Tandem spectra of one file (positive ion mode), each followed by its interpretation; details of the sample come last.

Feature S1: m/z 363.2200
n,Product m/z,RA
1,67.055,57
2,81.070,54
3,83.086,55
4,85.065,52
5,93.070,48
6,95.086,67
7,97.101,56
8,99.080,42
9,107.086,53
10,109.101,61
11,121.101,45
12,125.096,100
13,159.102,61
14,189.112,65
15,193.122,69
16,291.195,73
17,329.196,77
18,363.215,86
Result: By mass alone: 159.102 C8H15O3+, 109.101 C8H13+, 107.086 C8H11+, 97.101 C7H13+, 95.086 C7H11+, 93.070 C7H9+, 83.086 C6H11+, 81.070 C6H9+, 67.055 C5H7+. Formula: undetermined. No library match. Observed at 195 s.

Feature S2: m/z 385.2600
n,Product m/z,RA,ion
1,71.049,38,C4H7O+
2,81.070,56,C6H9+
3,93.070,47,C7H9+
4,95.086,64,C7H11+
5,99.044,100,C5H7O2+
6,107.086,59,C8H11+
7,109.065,37,C7H9O+
8,109.101,45,C8H13+
9,111.080,37,C7H11O+
10,121.101,38,
11,123.080,47,
12,125.096,67,
13,133.101,40,C10H13+
14,137.096,33,C9H13O+
15,149.096,36,C10H13O+
16,183.102,53,C10H15O3+
17,205.122,35,C13H17O2+
18,223.133,47,C13H19O3+
Result: Tentative composition C21H37O6+. Another ion of the same compound would help confirm this. (p = 0.81). Observed at 194 s.

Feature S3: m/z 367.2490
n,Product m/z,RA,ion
1,55.055,17,C4H7+
2,67.055,22,C5H7+
3,79.054,19,C6H7+
4,81.070,20,C6H9+
5,93.070,20,C7H9+
6,99.044,26,C5H7O2+
7,105.070,18,C8H9+
8,107.049,26,C7H7O+
9,107.086,32,C8H11+
10,109.101,17,C8H13+
11,119.086,21,C9H11+
12,125.096,19,
13,133.101,21,C10H13+
14,147.117,20,C11H15+
15,149.096,35,C10H13O+
16,275.200,100,C18H27O2+ loss of C3H8O3
17,276.204,21,
18,349.237,23,C21H33O4+ loss of H2O
Result: Tentatively the lipid MG 18:4;O (C21H34O5, [M+H]+). (p = 0.68). Observed at 195 s.

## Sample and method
Source: Homo sapiens
Acquired on: Q Exactive
Material: arm skin swab
Time: day 5
Method: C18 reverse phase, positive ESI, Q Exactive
Extract: ethanol-water (9:1)
